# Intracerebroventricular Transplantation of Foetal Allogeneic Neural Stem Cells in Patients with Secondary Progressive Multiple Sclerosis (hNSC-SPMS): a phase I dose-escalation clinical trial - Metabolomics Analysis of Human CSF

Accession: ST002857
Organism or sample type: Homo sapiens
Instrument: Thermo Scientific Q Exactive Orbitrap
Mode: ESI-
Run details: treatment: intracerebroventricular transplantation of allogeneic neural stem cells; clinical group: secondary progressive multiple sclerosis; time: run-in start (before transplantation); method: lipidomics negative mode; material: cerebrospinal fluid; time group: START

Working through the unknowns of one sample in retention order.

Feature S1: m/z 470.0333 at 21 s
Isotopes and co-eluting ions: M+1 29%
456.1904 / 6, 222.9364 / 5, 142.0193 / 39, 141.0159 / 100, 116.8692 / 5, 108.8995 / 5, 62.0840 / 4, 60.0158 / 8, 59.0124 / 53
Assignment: Reads as magnesium adduct ion (MgC18H15O12Na-). (p = 0.59)

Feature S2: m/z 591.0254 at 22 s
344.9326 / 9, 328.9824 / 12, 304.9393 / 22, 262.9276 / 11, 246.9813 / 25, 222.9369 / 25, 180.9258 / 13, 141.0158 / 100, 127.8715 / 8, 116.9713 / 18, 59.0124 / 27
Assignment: Reads as inorganic or metal-containing ion. (p = 0.80) The spectrum may be mixed.

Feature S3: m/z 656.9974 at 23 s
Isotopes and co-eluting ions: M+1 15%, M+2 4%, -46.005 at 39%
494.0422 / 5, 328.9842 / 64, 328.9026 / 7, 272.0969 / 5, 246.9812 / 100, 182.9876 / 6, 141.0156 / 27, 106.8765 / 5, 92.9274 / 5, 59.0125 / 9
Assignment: Formula candidates: C14H19N4O22P2- 0.75. Under C14H19N4O22P2-: assigned ions: 494.0422 C11H16N3O19-, 328.9026 C2H2O17P-.

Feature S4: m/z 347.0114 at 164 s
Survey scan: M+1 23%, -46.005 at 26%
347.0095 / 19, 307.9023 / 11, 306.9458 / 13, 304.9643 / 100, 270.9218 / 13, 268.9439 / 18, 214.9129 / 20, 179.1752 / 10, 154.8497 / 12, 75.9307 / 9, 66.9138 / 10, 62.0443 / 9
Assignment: Reads as inorganic or metal-containing ion. (p = 0.80)

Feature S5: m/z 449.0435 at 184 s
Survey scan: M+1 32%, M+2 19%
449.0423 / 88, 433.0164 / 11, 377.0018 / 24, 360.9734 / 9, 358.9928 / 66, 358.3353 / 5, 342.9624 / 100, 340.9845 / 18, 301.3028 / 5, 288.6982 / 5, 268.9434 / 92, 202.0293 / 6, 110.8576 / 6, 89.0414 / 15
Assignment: Reads as inorganic or metal-containing ion. This scan alone may not settle the call. (p = 0.78)

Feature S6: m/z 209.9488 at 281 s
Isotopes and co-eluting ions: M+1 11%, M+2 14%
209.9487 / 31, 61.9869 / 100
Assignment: Reads as inorganic or metal-containing ion. (p = 0.65)
